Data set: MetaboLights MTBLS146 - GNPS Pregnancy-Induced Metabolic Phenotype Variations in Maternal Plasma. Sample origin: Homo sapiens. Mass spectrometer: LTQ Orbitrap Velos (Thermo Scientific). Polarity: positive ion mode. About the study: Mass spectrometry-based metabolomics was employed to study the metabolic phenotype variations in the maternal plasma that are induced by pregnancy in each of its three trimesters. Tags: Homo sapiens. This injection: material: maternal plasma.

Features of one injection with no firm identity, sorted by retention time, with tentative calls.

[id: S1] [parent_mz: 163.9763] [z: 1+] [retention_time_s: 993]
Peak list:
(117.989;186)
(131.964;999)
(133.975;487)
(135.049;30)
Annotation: Likely inorganic or metal-containing ion. This scan alone may not settle the call. Confidence 0.68.

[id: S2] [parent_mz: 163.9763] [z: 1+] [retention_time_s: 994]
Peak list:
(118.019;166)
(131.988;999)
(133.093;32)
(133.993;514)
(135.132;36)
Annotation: Likely inorganic or metal-containing ion. This scan alone may not settle the call. Confidence 0.78.

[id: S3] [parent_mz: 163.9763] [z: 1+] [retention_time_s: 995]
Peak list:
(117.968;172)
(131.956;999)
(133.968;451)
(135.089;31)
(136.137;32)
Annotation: Likely inorganic or metal-containing ion. This scan alone may not settle the call. Confidence 0.71.

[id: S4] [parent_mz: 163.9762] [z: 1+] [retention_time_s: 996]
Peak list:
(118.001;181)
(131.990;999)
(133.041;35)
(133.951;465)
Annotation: Likely inorganic or metal-containing ion. This scan alone may not settle the call. Confidence 0.76.

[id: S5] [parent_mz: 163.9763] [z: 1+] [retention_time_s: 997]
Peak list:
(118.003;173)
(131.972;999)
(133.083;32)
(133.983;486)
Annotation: Likely inorganic or metal-containing ion. This scan alone may not settle the call. Confidence 0.68.

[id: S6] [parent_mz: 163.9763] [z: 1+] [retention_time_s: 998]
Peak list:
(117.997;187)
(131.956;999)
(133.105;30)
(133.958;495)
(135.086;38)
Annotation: Likely inorganic or metal-containing ion. This scan alone may not settle the call. Confidence 0.74.

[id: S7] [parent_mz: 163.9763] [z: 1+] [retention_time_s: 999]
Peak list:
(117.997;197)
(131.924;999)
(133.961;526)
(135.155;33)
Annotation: Likely inorganic or metal-containing ion. This scan alone may not settle the call. Confidence 0.74.

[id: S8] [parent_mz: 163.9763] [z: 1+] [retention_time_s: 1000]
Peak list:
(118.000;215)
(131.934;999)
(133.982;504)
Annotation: Likely inorganic or metal-containing ion. This scan alone may not settle the call. Confidence 0.74.
